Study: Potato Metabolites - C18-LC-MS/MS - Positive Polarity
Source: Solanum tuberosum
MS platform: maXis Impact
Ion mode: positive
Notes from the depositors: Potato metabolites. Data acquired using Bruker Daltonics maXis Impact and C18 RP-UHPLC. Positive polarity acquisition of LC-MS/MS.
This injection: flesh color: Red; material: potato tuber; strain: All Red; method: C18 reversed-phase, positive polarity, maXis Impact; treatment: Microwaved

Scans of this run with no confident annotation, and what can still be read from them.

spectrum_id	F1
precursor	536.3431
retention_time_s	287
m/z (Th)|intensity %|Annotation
84.082|10|C5H10N+
86.099|9|
110.071|7|C5H8N3+
120.079|13|
129.102|100|
130.050|11|C5H8NO3+
130.105|10|
131.051|6|C9H7O+
136.075|48|C8H10NO+
137.077|5|
147.044|7|C9H7O2+
147.076|21|C5H11N2O3+
157.058|5|
159.094|5|
167.086|6|C13H11+
173.090|8|
181.097|5|C9H13N2O2+
199.181|8|C11H23N2O+
201.125|5|
224.174|6|
231.113|7|C13H15N2O2+
245.182|6|
247.149|9|C19H19+
249.120|6|C8H17N4O5+
249.159|29|C14H21N2O2+
250.159|6|C18H20N+
260.160|18|C11H22N3O4+
270.182|20|
275.140|9|C15H19N2O3+
277.153|25|
292.162|19|
373.276|6|C24H37O3+
387.240|6|
405.247|19|C21H33N4O4+
406.252|5|
536.346|7|C27H46N5O6+ precursor
$$$$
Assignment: Likely formula C27H45N5O6 ([M+H]+, ion C27H46N5O6+).

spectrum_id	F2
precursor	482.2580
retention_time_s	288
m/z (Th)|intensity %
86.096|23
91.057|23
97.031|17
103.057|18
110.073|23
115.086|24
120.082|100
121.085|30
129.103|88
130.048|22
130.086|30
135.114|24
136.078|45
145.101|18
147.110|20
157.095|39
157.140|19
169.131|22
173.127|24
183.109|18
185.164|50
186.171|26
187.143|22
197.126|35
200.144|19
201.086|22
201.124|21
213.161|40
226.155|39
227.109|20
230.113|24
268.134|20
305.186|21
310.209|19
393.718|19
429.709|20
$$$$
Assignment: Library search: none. Formula: undetermined. By mass alone: 115.086 C5H11N2O+, 86.096 C5H12N+. Commonly read as 86.096 (leucine or isoleucine immonium), though other structures fit.

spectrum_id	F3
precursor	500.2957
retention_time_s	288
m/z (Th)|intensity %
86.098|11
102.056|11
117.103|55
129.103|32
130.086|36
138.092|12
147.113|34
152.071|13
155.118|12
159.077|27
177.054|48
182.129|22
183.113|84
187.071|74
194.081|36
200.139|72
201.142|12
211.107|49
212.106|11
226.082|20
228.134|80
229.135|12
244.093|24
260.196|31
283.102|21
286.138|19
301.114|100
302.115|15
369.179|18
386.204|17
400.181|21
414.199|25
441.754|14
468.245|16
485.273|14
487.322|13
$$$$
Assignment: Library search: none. Formula: undetermined. By mass alone: 117.103 C5H13N2O+, 102.056 C4H8NO2+.

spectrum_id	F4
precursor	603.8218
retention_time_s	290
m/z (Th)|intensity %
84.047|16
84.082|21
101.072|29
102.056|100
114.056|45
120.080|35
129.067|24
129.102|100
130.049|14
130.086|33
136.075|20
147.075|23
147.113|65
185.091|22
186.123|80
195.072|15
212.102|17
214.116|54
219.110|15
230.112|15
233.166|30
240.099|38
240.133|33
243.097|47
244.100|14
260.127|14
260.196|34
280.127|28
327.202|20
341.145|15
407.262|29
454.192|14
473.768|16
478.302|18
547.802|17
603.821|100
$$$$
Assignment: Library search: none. Formula: undetermined. By mass alone: 114.056 C5H8NO2+, 102.056 C4H8NO2+, 101.072 C4H9N2O+, 84.082 C5H10N+. Commonly read as 84.082 (lysine or pipecolate immonium), though other structures fit.

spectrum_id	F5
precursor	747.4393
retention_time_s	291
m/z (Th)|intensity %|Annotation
102.063|15|
120.087|14|
121.028|15|C7H5O2+
129.101|24|
136.078|13|
147.044|26|C9H7O2+
156.080|17|C11H10N+
158.131|16|
169.134|23|C9H17N2O+
173.130|16|C8H17N2O2+
175.116|14|
177.058|44|
183.153|15|
197.127|18|
217.096|19|
260.162|14|
271.061|27|
276.180|15|
287.055|19|
289.059|13|
296.197|25|C15H26N3O3+
342.137|13|
382.241|29|
446.184|12|
455.295|18|
461.273|13|
465.277|12|
554.356|13|
574.316|13|
582.359|30|
583.354|14|
583.482|13|
622.030|16|
745.363|15|
745.419|13|
747.438|100|C36H59N8O9+ precursor
$$$$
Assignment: Likely formula C36H58N8O9 ([M+H]+, ion C36H59N8O9+). Likely class: Carboxylic acids and derivatives. This scan alone may not settle the call.

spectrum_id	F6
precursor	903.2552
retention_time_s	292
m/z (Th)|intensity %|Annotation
271.060|100|C15H11O5+
272.063|18|
273.064|4|
283.059|2|
287.054|4|
301.069|3|
433.112|16|C21H21O10+
434.115|4|
741.200|18|C36H37O17+
742.204|7|
903.253|8|C42H47O22+ precursor
$$$$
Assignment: Likely formula C42H47O22 ([M]+, ion C42H47O22+). Likely class: Flavonoids.
Candidates, with the chance of each: O=C(C=Cc1ccc(O)cc1)OCC1OC(Oc2cc3c(OC4OC(CO)C(O)C(O)C4O)cc(=O)cc-3oc2-c2ccc(O)cc2)C(OC2OC(CO)C(O)C(O)C2O)C(O)C1O as [M+H]+ 0.05; O=C(C=Cc1ccc(O)cc1)OCC1OC(OC2C(Oc3cc4c(OC5OC(CO)C(O)C(O)C5O)cc(O)cc4[o+]c3-c3ccc(O)cc3)OC(CO)C(O)C2O)C(O)C(O)C1O as [M]+ 0.05; not listed 0.90

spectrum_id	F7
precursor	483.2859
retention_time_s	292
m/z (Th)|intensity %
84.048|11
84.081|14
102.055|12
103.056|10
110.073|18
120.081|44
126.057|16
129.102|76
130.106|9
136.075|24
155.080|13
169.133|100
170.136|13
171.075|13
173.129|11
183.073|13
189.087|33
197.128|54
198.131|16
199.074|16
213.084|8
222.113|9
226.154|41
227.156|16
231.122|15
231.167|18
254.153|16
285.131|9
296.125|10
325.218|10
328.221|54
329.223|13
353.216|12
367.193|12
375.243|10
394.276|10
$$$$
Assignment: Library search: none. Formula: undetermined. By mass alone: 102.055 C4H8NO2+, 84.081 C5H10N+.

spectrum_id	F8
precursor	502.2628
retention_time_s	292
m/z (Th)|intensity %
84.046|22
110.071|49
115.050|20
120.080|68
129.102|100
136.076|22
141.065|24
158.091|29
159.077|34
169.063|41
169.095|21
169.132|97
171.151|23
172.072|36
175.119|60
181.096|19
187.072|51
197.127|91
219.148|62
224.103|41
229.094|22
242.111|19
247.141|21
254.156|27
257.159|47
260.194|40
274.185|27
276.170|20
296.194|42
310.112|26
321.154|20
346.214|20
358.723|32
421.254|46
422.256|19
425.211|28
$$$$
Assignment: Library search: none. Formula: undetermined. By mass alone: 171.151 C9H19N2O+, 84.046 C4H6NO+. Commonly read as 84.046 (glutamate or glutamine fragment), though other structures fit.

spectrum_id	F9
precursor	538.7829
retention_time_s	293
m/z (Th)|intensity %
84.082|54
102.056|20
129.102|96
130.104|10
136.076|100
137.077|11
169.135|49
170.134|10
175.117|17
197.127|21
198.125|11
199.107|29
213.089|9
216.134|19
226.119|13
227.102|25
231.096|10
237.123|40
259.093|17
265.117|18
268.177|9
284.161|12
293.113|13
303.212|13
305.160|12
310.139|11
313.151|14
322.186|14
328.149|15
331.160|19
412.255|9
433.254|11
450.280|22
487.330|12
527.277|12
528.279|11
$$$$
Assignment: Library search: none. Formula: undetermined. By mass alone: 102.056 C4H8NO2+, 84.082 C5H10N+. Commonly read as 84.082 (lysine or pipecolate immonium), though other structures fit.

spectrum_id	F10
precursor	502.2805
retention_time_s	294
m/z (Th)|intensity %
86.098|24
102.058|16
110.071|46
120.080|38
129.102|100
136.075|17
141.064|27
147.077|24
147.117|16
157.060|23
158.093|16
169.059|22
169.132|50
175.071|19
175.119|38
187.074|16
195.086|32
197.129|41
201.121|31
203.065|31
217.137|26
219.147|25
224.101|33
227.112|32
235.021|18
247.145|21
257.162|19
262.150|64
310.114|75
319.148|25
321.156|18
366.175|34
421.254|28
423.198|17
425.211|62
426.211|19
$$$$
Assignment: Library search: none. Formula: undetermined. By mass alone: 86.098 C5H12N+. Commonly read as 86.098 (leucine or isoleucine immonium), though other structures fit.

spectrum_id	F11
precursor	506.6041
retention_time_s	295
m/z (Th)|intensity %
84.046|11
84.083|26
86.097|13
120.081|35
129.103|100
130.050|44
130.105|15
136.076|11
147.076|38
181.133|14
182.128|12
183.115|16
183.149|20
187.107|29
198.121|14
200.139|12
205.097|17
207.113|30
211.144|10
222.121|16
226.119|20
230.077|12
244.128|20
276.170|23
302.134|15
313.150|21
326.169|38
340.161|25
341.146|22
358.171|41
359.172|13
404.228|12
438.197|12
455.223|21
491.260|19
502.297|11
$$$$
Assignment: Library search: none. Formula: undetermined. By mass alone: 86.097 C5H12N+, 84.046 C4H6NO+.

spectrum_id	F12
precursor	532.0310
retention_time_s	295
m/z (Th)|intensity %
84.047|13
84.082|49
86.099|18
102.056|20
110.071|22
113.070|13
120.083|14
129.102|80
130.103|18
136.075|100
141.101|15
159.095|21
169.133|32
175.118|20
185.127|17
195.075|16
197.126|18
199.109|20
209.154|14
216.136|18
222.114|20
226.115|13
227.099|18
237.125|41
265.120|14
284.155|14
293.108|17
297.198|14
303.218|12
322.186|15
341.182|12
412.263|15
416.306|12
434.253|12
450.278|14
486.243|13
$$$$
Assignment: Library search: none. Formula: undetermined. By mass alone: 102.056 C4H8NO2+, 84.082 C5H10N+. Commonly read as 84.082 (lysine or pipecolate immonium), though other structures fit.

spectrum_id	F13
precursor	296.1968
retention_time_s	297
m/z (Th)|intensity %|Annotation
84.081|20|C5H10N+
84.094|9|
86.105|9|
91.054|15|C7H7+
93.069|8|C7H9+
101.105|7|C5H13N2+
103.055|27|C8H7+
104.062|6|
107.044|6|C2H7N2O3+
119.067|6|
120.081|100|
121.086|15|
124.081|6|
125.108|6|C7H13N2+
129.064|10|C5H9N2O2+
129.104|65|
130.104|11|
131.108|7|
136.079|15|
139.088|10|C7H11N2O+
141.064|6|
148.044|8|
151.083|7|
152.137|6|
155.122|7|
170.062|6|
185.063|7|
189.129|7|C13H17O+
196.916|9|
197.111|7|
197.167|6|
200.107|7|C13H14NO+ (loss of C2H12N2O2)
200.138|7|C9H18N3O2+ (loss of C6H8O)
214.194|6|
255.111|8|
270.180|10|C13H24N3O3+ (loss of C2H2)
$$$$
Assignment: Ion formula probably C15H26N3O3+. This scan alone may not settle the call.
Candidates for C15H22N2O3 [M+NH4]+, with the chance of each: H-Phe-Leu-OH, CC(C)CC(NC(=O)C(N)Cc1ccccc1)C(=O)O 0.10; Phenylalanylisoleucine, CCC(C)C(NC(=O)C(N)Cc1ccccc1)C(=O)O 0.10; H-Leu-Phe-OH, CC(C)CC(N)C(=O)NC(Cc1ccccc1)C(=O)O 0.03; not listed 0.77

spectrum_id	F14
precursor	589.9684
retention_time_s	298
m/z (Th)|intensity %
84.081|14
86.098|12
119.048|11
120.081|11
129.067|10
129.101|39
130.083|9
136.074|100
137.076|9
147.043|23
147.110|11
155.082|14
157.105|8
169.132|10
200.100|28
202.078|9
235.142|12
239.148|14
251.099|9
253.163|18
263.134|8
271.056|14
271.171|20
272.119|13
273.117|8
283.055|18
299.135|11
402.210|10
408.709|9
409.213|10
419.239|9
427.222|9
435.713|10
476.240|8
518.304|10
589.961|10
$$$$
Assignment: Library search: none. Formula: undetermined. By mass alone: 86.098 C5H12N+, 84.081 C5H10N+.

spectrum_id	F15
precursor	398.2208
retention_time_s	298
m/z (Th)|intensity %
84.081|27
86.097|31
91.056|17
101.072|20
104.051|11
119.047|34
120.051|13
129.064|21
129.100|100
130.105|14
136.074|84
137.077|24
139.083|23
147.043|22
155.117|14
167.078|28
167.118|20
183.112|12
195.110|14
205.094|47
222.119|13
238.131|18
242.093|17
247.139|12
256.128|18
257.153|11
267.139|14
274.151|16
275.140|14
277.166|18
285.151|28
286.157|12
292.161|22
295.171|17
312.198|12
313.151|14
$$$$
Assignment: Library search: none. Formula: undetermined. By mass alone: 101.072 C4H9N2O+, 86.097 C5H12N+, 84.081 C5H10N+. Commonly read as 86.097 (leucine or isoleucine immonium), 84.081 (lysine or pipecolate immonium), though other structures fit.

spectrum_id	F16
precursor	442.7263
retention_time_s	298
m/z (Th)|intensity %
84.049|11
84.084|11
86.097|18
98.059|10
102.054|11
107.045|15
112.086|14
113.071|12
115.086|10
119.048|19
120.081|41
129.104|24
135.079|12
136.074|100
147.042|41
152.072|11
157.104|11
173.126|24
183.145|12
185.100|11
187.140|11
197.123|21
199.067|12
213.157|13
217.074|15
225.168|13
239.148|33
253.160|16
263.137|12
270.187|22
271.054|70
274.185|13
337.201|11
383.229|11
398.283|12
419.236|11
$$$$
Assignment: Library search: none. Formula: undetermined. By mass alone: 115.086 C5H11N2O+, 102.054 C4H8NO2+, 86.097 C5H12N+. Commonly read as 86.097 (leucine or isoleucine immonium), though other structures fit.
